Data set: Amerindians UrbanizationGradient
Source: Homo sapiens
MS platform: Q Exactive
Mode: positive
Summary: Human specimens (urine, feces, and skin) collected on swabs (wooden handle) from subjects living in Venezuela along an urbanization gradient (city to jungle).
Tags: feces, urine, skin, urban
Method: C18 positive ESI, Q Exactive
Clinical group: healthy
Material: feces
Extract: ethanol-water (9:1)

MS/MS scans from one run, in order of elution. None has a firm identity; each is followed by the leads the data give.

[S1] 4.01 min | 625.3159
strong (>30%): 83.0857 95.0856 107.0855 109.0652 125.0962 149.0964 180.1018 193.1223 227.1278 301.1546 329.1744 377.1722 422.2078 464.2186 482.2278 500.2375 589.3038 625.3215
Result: Fragments with one fitting formula: 109.0652 C7H9O+, 107.0855 C8H11+, 95.0856 C7H11+, 83.0857 C6H11+.

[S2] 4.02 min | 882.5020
strong (>30%): 189.1121 [C9H17O4+] 227.1280 [C12H19O4+] 245.1385 [C12H21O5+] 415.2331 [C21H35O8+]
medium (5-30%): 97.1013 [C7H13+] 107.0856 [C8H11+] 125.0961 171.1013 [C9H15O3+] 180.1026 [C10H14NO2+] 184.0735 275.1752 397.2221 [C21H33O7+] 416.2376 471.1878 [C22H31O11+]
weak (<5%): 83.0856 [C6H11+] 135.0803 455.2244 466.2331
Result: Ion formula probably C42H76NO18+.

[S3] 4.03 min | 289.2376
strong (>30%): 55.0548 [C4H7+] 69.0702 [C5H9+] 81.0701 [C6H9+] 83.0857 [C6H11+] 95.0856 [C7H11+] 97.1013 [C7H13+] 109.1013 [C8H13+] 111.1169 [C8H15+] 119.0856 [C9H11+] 121.1012 133.1012 135.1168 [C10H15+] 147.1170 [C11H15+] 161.1326 217.1954 [C16H25+ (loss of H8O4)] 235.2057 [C16H27O+ (loss of 3 H2O)]
medium (5-30%): 93.0700 [C7H9+] 111.0806 [C7H11O+]
Result: C16H33O4+; most likely C16H32O4 as [M+H]+. No structure assigned.
Candidates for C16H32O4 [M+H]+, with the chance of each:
- 10,16-dihydroxyhexadecanoic acid, O=C(O)CCCCCCCCC(O)CCCCCCO 13%
- 9,16-dihydroxy-palmitic acid, O=C(O)CCCCCCCC(O)CCCCCCCO 5%
- 11,16-dihydroxyhexadecanoic acid, O=C(O)CCCCCCCCCC(O)CCCCCO 3%
- other 79%

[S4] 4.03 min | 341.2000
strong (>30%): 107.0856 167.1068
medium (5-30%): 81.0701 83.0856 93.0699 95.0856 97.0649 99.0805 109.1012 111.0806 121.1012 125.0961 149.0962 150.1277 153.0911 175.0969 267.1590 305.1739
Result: Fragments with one fitting formula: 150.1277 C10H16N+, 111.0806 C7H11O+, 109.1012 C8H13+, 107.0856 C8H11+, 97.0649 C6H9O+, 95.0856 C7H11+, 93.0699 C7H9+, 83.0856 C6H11+, 81.0701 C6H9+.

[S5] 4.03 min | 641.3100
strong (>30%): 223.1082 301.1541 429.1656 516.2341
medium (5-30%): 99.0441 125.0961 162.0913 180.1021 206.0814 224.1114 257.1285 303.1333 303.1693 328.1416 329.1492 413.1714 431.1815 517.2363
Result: Unknown.

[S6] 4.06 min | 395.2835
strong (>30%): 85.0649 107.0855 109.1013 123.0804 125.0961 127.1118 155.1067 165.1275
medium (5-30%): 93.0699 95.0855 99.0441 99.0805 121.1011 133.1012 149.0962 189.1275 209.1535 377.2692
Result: Fragments with one fitting formula: 109.1013 C8H13+, 107.0855 C8H11+, 95.0855 C7H11+, 93.0699 C7H9+, 85.0649 C5H9O+. Ranked ion formulas (unconfirmed): C20H43O5S+ (92% of fragment height).

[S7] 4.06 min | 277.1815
strong (>30%): 259.1724
medium (5-30%): 55.0548 [C4H7+] 67.0546 [C5H7+] 69.0702 [C5H9+] 81.0701 [C6H9+] 83.0857 [C6H11+] 93.0700 [C7H9+] 95.0856 [C7H11+] 97.1013 [C7H13+] 99.0805 [C6H11O+] 107.0855 [C8H11+] 109.0649 [C7H9O+] 109.1013 [C8H13+] 119.0856 [C9H11+] 121.1013 133.1013 135.1169 [C10H15+] 277.1784 [C17H25O3+ precursor]
Result: Ion formula probably C17H25O3+.

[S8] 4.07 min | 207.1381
strong (>30%): 84.9599 143.9969 149.0963 189.1274 [C13H17O+ (loss of H2O)] 207.1384 [C13H19O2+ precursor]
medium (5-30%): 71.0495 [C4H7O+] 93.0700 [C7H9+] 95.0492 [C6H7O+] 102.9703 107.0856 [C8H11+] 109.0649 [C7H9O+ (loss of C6H10O)] 119.0856 [C9H11+ (loss of C4H8O2)] 123.0805 125.9862 135.0804 137.0960 [C9H13O+ (loss of C4H6O)] 147.0805 [C10H11O+ (loss of C3H8O)] 147.1169 [C11H15+ (loss of C2H4O2)]
Result: Composition C13H19O2+; not identified further.

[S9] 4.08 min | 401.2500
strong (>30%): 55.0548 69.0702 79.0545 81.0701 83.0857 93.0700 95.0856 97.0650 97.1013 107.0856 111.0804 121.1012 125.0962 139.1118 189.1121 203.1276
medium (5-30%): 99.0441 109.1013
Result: Fragments with one fitting formula: 109.1013 C8H13+, 107.0856 C8H11+, 97.1013 C7H13+, 97.0650 C6H9O+, 95.0856 C7H11+, 93.0700 C7H9+, 83.0857 C6H11+, 81.0701 C6H9+, 79.0545 C6H7+, 69.0702 C5H9+, 55.0548 C4H7+.

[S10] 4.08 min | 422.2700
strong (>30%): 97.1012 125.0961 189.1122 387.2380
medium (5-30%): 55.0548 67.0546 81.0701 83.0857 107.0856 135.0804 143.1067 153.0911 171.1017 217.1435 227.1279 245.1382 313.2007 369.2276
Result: Fragments with one fitting formula: 107.0856 C8H11+, 97.1012 C7H13+, 83.0857 C6H11+, 81.0701 C6H9+, 67.0546 C5H7+, 55.0548 C4H7+.

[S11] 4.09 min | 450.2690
strong (>30%): 97.1013 [C7H13+] 125.0962 189.1123 [C9H17O4+] 227.1281 [C12H19O4+] 245.1384 [C12H21O5+] 415.2331 [C21H35O8+ (loss of H2O + NH3)]
medium (5-30%): 55.0548 [C4H7+] 81.0701 [C6H9+] 83.0857 [C6H11+] 93.0700 [C7H9+] 95.0857 [C7H11+] 99.0443 [C5H7O2+] 107.0856 [C8H11+] 109.1013 [C8H13+] 135.0804 153.0912 [C9H13O2+] 171.1020 [C9H15O3+] 397.2222 [C21H33O7+ (loss of 2 H2O + NH3)]
Result: Ion formula probably C21H40NO9+.

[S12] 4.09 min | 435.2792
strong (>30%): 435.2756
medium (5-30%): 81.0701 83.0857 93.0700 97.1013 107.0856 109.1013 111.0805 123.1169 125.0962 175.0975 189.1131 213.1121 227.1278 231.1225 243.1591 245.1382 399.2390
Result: Fragments with one fitting formula: 123.1169 C9H15+, 109.1013 C8H13+, 107.0856 C8H11+, 97.1013 C7H13+, 93.0700 C7H9+, 83.0857 C6H11+, 81.0701 C6H9+. Ranked ion formulas (unconfirmed): C22H43O6S+ (94% of fragment height).

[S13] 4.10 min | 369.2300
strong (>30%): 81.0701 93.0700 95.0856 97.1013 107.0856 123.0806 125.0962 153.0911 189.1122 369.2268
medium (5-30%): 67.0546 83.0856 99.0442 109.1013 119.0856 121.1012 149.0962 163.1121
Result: Fragments with one fitting formula: 163.1121 C11H15O+, 119.0856 C9H11+, 109.1013 C8H13+, 107.0856 C8H11+, 99.0442 C5H7O2+, 97.1013 C7H13+, 95.0856 C7H11+, 93.0700 C7H9+, 83.0856 C6H11+, 81.0701 C6H9+, 67.0546 C5H7+. Ranked ion formulas (unconfirmed): C17H37O6S+ (100% of fragment height).

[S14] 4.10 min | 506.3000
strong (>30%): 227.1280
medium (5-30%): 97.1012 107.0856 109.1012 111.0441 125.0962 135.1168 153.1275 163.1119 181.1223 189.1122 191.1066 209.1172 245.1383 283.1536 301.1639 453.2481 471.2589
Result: Fragments with one fitting formula: 135.1168 C10H15+, 109.1012 C8H13+, 107.0856 C8H11+, 97.1012 C7H13+.

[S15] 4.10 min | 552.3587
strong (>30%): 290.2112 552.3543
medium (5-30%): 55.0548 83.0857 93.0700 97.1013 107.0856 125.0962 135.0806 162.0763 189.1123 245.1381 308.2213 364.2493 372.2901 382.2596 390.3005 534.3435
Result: Fragments with one fitting formula: 107.0856 C8H11+, 97.1013 C7H13+, 93.0700 C7H9+, 83.0857 C6H11+, 55.0548 C4H7+.

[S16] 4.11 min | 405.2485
strong (>30%): 97.1013 [C7H13+] 125.0962 189.1122 [C9H17O4+] 387.2382 [C20H35O7+ (loss of H2O)]
medium (5-30%): 55.0548 [C4H7+] 67.0546 [C5H7+] 79.0545 [C6H7+] 81.0701 [C6H9+] 83.0857 [C6H11+] 93.0700 [C7H9+] 107.0856 [C8H11+] 135.0805 143.1068 [C8H15O2+] 153.0910 [C9H13O2+] 171.1018 [C9H15O3+] 227.1280 [C12H19O4+] 245.1383 [C12H21O5+] 369.2274 [C20H33O6+ (loss of 2 H2O)]
Result: Ion formula probably C20H37O8+.

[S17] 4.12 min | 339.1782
strong (>30%): 107.0492 [C7H7O+] 168.1384 339.1780 [C16H28NaO6+ precursor]
medium (5-30%): 81.0701 [C6H9+] 95.0855 [C7H11+] 107.0857 [C8H11+] 110.0601 125.0961 133.0648 [C9H9O+] 135.0803 153.0909 [C9H13O2+] 167.1306 169.1419
weak (<5%): 93.0700 [C7H9+] 99.0442 [C5H7O2+] 99.0805 [C6H11O+] 109.0648 [C7H9O+] 123.0805
Result: C16H28NaO6+; most likely C16H28O6 as [M+Na]+. No structure assigned. Another ion of the same compound would help confirm this.

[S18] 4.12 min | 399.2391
strong (>30%): 97.1013 [C7H13+] 109.1013 [C8H13+] 125.0961 399.2392 [C21H35O7+ precursor]
medium (5-30%): 67.0546 [C5H7+] 81.0701 [C6H9+] 83.0857 [C6H11+] 93.0700 [C7H9+] 95.0856 [C7H11+] 99.0442 [C5H7O2+] 107.0856 [C8H11+] 111.0805 [C7H11O+] 119.0856 [C9H11+] 123.0805 133.1012 167.1068 [C10H15O2+] 189.1122 [C9H17O4+] 227.1275 [C12H19O4+]
Result: Ion formula probably C21H35O7+. A better scan would help confirm this.

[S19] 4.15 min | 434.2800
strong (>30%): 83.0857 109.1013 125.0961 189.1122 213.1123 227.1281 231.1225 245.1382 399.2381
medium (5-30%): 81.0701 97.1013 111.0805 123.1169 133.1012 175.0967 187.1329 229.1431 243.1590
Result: Fragments with one fitting formula: 123.1169 C9H15+, 109.1013 C8H13+, 97.1013 C7H13+, 83.0857 C6H11+, 81.0701 C6H9+.

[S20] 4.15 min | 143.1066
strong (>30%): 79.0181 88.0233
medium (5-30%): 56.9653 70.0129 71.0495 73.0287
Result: C8H15O2+; most likely C8H14O2 as [M+H]+. No structure assigned. Some main peaks are unassigned, so the spectrum may be mixed.

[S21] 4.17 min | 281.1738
strong (>30%): 69.0703 [C5H9+] 81.0701 [C6H9+] 93.0699 [C7H9+] 95.0856 [C7H11+] 99.0441 [C5H7O2+] 99.0805 [C6H11O+] 107.0856 [C8H11+] 109.0649 [C7H9O+] 109.1013 [C8H13+] 119.0856 [C9H11+] 121.1012 123.0806 133.1013 139.1120 [C9H15O+] 221.1176 [C13H17O3+ (loss of C3H8O)] 263.1643 [C16H23O3+ (loss of H2O)] 263.2007 281.1732 [C16H25O4+ precursor]
Result: Ion formula probably C16H25O4+.

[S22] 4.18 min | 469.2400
strong (>30%): 469.2401 [C22H38NaO9+ precursor]
medium (5-30%): 81.0701 [C6H9+] 93.0700 [C7H9+] 95.0856 [C7H11+] 99.0441 [C5H7O2+] 107.0856 [C8H11+] 109.1013 [C8H13+] 121.1013 123.0805 125.0961 133.1013 149.0963 163.1118 [C11H15O+] 183.1017 [C10H15O3+] 211.0940 [C9H16NaO4+] 225.1102 [C10H18NaO4+] 267.1201 [C12H20NaO5+] 281.1360 [C13H22NaO5+]
Result: C22H38NaO9+; most likely C22H38O9 as [M+Na]+. No structure assigned.

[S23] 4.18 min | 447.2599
strong (>30%): 125.0961 133.0648 [C9H9O+] 227.1279 [C12H19O4+] 241.1435 [C13H21O4+] 245.1383 [C12H21O5+]
medium (5-30%): 81.0701 [C6H9+] 93.0700 [C7H9+] 95.0856 [C7H11+] 97.1013 [C7H13+] 107.0856 [C8H11+] 121.1012 123.0805 139.1118 [C9H15O+] 189.1121 [C9H17O4+] 203.1277 [C10H19O4+] 259.1539 [C13H23O5+] 411.2382 [C22H35O7+ (loss of 2 H2O)] 429.2486 [C22H37O8+ (loss of H2O)]
Result: Ion formula probably C22H39O9+.

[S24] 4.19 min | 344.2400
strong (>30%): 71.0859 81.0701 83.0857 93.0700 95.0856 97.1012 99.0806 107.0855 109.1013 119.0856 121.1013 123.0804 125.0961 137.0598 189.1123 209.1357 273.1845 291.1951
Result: Fragments with one fitting formula: 119.0856 C9H11+, 109.1013 C8H13+, 107.0855 C8H11+, 99.0806 C6H11O+, 97.1012 C7H13+, 95.0856 C7H11+, 93.0700 C7H9+, 83.0857 C6H11+, 81.0701 C6H9+, 71.0859 C5H11+.

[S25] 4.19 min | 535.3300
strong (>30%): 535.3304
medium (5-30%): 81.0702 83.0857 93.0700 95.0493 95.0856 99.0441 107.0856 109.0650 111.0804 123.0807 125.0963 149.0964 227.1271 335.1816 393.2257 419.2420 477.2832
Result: Fragments with one fitting formula: 109.0650 C7H9O+, 107.0856 C8H11+, 95.0856 C7H11+, 95.0493 C6H7O+, 93.0700 C7H9+, 83.0857 C6H11+, 81.0702 C6H9+.
